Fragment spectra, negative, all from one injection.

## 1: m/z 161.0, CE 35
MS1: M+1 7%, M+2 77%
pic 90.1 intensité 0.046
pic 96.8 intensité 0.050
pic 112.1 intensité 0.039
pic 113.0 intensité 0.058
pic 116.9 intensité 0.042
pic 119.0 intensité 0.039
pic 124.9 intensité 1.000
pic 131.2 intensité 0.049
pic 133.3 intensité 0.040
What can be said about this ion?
Ion formula probably C6H3Cl2O-. The call may need more than this one scan. Eluted at 51.8 min.

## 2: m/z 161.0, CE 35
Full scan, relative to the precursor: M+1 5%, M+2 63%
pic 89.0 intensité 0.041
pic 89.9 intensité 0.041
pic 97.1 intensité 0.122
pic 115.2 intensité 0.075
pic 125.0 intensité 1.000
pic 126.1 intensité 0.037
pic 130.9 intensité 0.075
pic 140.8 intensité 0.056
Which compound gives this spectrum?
Ion formula probably C6H3Cl2O-. The call may need more than this one scan. Eluted at 51.9 min.

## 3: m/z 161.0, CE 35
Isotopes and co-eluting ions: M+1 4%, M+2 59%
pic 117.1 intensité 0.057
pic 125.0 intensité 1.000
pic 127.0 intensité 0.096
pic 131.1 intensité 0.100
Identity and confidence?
Ion formula probably C6H3Cl2O-. The call may need more than this one scan. Eluted at 52.2 min.

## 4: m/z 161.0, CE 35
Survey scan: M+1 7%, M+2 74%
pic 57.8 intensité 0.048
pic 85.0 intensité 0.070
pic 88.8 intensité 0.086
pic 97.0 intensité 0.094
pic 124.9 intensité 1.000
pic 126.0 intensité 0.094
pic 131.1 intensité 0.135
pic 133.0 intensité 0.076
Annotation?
Ion formula probably C6H3Cl2O-. The call may need more than this one scan. Eluted at 52.4 min.

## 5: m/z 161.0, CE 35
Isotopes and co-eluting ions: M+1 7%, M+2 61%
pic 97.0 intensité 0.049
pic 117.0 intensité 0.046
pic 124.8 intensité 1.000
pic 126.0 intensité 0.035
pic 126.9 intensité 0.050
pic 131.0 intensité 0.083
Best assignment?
Ion formula probably C6H3Cl2O-. The call may need more than this one scan. Eluted at 52.7 min.

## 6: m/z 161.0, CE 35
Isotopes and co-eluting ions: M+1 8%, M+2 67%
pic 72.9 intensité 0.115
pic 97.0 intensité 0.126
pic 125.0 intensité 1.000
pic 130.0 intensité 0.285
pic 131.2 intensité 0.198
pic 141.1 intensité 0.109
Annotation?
Ion formula probably C6H3Cl2O-. The call may need more than this one scan. Eluted at 52.9 min.

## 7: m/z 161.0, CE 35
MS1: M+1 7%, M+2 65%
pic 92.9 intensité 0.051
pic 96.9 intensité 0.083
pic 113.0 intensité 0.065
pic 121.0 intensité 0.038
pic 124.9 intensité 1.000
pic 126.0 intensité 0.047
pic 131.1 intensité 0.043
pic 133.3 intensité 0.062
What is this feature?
Ion formula probably C6H3Cl2O-. The call may need more than this one scan. Eluted at 53.7 min.

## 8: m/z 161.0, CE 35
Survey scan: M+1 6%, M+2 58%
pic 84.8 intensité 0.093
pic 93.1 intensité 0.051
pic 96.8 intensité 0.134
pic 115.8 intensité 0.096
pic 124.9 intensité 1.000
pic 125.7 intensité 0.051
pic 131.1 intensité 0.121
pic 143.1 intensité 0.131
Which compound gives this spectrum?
Ion formula probably C6H3Cl2O-. The call may need more than this one scan. Eluted at 53.8 min.

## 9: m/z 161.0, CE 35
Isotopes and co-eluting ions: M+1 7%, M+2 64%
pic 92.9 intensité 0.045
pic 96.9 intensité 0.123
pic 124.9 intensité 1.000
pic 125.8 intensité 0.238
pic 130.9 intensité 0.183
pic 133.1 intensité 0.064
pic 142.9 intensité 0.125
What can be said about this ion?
Ion formula probably C6H3Cl2O-. The call may need more than this one scan. Eluted at 54.2 min.

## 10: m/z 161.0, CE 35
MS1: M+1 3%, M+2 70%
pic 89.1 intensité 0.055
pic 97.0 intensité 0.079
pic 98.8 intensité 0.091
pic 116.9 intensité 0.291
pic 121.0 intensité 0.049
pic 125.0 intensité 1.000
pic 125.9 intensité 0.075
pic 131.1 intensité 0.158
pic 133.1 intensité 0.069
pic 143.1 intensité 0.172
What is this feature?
Ion formula probably C6H3Cl2O-. The call may need more than this one scan. Eluted at 54.4 min.

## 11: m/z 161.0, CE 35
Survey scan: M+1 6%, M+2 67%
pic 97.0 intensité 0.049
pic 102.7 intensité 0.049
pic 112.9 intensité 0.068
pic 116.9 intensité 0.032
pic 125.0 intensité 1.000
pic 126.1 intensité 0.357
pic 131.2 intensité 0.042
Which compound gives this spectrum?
Ion formula probably C6H3Cl2O-. The call may need more than this one scan. Eluted at 54.5 min.

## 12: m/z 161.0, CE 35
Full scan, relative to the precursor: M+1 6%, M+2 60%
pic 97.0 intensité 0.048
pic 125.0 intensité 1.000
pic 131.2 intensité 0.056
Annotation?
Ion formula probably C6H3Cl2O-. The call may need more than this one scan. Eluted at 54.7 min.

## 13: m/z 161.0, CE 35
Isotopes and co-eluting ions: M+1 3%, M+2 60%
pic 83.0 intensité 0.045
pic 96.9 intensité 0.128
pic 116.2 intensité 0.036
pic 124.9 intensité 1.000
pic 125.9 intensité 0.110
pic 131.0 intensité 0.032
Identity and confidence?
Ion formula probably C6H3Cl2O-. The call may need more than this one scan. Eluted at 55.4 min.

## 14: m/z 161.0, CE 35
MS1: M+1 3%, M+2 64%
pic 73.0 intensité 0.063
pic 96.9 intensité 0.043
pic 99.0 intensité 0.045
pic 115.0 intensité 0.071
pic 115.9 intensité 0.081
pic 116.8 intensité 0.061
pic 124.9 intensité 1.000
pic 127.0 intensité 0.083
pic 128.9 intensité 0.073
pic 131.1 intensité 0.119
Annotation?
Ion formula probably C6H3Cl2O-. The call may need more than this one scan. Eluted at 55.5 min.

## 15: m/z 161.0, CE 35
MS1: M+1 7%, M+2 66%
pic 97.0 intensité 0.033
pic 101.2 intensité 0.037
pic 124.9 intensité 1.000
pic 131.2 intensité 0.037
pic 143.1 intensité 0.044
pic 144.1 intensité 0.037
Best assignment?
Ion formula probably C6H3Cl2O-. The call may need more than this one scan. Eluted at 55.6 min.

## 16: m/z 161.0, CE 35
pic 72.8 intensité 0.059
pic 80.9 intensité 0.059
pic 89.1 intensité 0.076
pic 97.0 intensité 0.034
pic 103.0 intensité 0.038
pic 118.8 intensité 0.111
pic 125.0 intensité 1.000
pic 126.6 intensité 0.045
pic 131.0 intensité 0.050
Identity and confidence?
Ion formula probably C6H3Cl2O-. The call may need more than this one scan. Eluted at 56.0 min.

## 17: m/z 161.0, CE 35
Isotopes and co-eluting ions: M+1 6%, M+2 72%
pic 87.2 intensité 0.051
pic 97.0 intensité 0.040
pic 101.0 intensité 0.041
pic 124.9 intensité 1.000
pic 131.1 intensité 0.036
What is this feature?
Ion formula probably C6H3Cl2O-. The call may need more than this one scan. Eluted at 56.3 min.

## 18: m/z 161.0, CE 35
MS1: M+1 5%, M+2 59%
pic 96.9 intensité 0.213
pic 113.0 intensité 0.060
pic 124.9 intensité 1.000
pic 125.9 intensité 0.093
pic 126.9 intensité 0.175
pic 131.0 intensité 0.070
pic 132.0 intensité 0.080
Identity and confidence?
Ion formula probably C6H3Cl2O-. The call may need more than this one scan. Eluted at 57.2 min.

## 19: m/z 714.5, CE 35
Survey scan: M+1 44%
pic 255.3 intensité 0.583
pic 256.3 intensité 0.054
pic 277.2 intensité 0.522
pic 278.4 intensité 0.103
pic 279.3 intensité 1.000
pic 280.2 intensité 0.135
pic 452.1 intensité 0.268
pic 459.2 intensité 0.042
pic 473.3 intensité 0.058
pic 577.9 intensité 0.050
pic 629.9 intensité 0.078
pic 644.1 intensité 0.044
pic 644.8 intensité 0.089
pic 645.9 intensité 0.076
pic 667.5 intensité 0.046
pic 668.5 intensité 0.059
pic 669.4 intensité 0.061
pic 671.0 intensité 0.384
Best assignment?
Ion formula probably C39H73NO8P-. The call may need more than this one scan. Eluted at 57.8 min.

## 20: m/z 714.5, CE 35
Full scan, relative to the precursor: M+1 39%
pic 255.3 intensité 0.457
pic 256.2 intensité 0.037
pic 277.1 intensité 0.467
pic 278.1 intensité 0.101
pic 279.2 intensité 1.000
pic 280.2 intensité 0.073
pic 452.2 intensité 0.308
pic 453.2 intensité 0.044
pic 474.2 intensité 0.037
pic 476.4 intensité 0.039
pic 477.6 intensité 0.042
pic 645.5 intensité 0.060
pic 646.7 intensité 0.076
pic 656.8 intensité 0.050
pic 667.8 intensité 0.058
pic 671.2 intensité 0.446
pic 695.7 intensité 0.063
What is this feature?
Ion formula probably C39H73NO8P-. The call may need more than this one scan. Eluted at 57.9 min.

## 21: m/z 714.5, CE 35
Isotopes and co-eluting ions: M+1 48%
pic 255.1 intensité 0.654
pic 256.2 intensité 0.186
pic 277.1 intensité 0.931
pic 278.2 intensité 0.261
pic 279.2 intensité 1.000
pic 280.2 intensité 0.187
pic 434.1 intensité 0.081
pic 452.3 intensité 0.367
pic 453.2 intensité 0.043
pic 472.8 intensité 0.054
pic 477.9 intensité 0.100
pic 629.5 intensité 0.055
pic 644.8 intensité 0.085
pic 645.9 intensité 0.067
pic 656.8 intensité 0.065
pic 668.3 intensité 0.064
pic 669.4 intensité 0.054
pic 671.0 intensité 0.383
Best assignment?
Ion formula probably C39H73NO8P-. The call may need more than this one scan. Eluted at 58.0 min.

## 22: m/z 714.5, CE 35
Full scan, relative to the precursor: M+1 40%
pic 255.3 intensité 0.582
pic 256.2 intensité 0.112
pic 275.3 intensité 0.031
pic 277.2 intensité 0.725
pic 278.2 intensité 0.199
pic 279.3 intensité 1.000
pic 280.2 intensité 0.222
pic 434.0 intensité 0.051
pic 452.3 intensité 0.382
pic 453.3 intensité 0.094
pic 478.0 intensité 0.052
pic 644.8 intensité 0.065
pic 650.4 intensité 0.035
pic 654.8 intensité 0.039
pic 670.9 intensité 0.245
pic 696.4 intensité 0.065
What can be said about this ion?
Ion formula probably C39H73NO8P-. The call may need more than this one scan. Eluted at 58.0 min.

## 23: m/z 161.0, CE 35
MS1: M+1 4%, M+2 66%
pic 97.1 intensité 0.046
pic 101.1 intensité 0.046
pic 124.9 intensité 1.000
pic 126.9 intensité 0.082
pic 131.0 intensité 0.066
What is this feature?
Ion formula probably C6H3Cl2O-. The call may need more than this one scan. Eluted at 58.3 min.

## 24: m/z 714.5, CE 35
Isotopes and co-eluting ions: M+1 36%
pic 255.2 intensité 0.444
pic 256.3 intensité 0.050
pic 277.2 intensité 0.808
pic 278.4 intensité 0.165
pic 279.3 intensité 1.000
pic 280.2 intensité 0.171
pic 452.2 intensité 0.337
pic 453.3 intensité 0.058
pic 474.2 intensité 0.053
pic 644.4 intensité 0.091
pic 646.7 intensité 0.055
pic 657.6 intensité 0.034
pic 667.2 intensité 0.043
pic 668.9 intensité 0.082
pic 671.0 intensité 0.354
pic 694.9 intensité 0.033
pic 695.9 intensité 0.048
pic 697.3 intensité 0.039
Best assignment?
Ion formula probably C39H73NO8P-. The call may need more than this one scan. Eluted at 58.3 min.

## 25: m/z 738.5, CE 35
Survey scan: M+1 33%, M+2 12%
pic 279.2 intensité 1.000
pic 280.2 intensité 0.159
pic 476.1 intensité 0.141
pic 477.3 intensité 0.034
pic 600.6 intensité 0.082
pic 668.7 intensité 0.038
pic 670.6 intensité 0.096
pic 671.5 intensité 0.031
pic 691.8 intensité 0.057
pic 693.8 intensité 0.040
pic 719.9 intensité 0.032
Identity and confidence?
Ion formula probably C41H73NO8P-. The call may need more than this one scan. Eluted at 58.3 min.
